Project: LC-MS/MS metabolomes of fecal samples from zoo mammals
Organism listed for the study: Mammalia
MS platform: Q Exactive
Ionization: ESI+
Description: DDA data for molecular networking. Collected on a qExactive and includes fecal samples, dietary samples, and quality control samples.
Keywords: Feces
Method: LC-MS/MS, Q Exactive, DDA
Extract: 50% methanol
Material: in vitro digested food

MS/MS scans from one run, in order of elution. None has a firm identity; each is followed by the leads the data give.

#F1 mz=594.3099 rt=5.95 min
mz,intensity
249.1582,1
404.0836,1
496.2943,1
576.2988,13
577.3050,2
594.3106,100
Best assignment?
Neutral losses: H2O to 576.2988. Tentative formulas, best first: C38H41N3NaO2+ (score 0.10, explains 88%). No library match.

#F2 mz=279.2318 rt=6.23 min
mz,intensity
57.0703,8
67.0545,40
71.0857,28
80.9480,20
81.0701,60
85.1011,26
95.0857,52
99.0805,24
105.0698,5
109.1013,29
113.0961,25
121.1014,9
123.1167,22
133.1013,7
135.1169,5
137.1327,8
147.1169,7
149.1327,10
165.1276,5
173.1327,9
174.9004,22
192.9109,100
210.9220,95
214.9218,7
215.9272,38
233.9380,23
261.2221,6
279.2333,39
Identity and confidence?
Composition C18H31O2+; not identified further. Class: Fatty Acyls.
Peak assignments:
- 279.2333 C18H31O2+ precursor
- 261.2221 C18H29O+
- 165.1276 C11H17O+
- 149.1327 C11H17+
- 147.1169 C11H15+
- 137.1327 C10H17+
- 135.1169 C10H15+
- 133.1013 C10H13+
- 123.1167 C9H15+
- 121.1014 C9H13+
- 113.0961 C7H13O+
- 109.1013 C8H13+
- 105.0698 C8H9+
- 99.0805 C6H11O+
- 95.0857 C7H11+
- 85.1011 C6H13+
- 81.0701 C6H9+
- 71.0857 C5H11+
- 67.0545 C5H7+
- 57.0703 C4H9+

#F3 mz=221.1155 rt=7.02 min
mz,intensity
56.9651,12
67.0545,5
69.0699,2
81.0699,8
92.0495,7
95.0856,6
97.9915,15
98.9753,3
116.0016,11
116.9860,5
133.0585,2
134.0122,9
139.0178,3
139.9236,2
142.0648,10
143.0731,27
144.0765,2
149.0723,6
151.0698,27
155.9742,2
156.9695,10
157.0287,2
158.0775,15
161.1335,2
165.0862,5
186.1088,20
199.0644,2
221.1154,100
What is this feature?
Best ion formula, uncertain: C16H14N+. The selected precursor is its M+1 isotope peak.

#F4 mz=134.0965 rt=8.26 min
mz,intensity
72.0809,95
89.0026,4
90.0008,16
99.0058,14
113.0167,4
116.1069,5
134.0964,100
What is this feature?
Best ion formula, uncertain: C9H12N+.

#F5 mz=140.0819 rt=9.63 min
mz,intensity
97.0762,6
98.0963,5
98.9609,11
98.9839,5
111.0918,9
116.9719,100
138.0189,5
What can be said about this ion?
Ion C6H10N3O+, likely [M+H]+ of C6H9N3O; structure open. Much of the strong signal is not assigned to this ion.

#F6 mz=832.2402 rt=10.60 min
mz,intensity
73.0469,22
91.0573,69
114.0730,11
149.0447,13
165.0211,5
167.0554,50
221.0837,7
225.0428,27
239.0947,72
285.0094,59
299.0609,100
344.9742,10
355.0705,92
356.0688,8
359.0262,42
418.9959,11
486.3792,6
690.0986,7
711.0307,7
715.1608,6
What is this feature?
Reads as siloxane background ion.

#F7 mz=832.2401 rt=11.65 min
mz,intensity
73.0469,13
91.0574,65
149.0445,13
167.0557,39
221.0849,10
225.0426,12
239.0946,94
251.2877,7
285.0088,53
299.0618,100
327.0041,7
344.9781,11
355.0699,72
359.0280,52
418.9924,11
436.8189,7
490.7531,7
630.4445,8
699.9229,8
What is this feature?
Reads as siloxane background ion.

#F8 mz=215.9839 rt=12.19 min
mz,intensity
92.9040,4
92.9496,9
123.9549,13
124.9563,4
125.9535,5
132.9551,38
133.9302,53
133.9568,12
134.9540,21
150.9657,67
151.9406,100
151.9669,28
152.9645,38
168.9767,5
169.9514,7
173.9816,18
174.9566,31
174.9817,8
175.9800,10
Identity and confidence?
Reads as inorganic or metal-containing ion.

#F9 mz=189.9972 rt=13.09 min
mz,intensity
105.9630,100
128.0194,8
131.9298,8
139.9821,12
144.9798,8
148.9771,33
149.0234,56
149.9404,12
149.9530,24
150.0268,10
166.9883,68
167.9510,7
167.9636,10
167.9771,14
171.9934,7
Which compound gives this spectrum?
Reads as inorganic or metal-containing ion.

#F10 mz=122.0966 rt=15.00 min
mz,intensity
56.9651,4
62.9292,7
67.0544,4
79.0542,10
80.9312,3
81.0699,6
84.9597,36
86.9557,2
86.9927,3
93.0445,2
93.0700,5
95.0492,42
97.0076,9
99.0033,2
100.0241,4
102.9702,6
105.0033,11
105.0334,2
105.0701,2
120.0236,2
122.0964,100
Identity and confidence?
Best ion formula, uncertain: C8H12N+. The call may need more than this one scan.
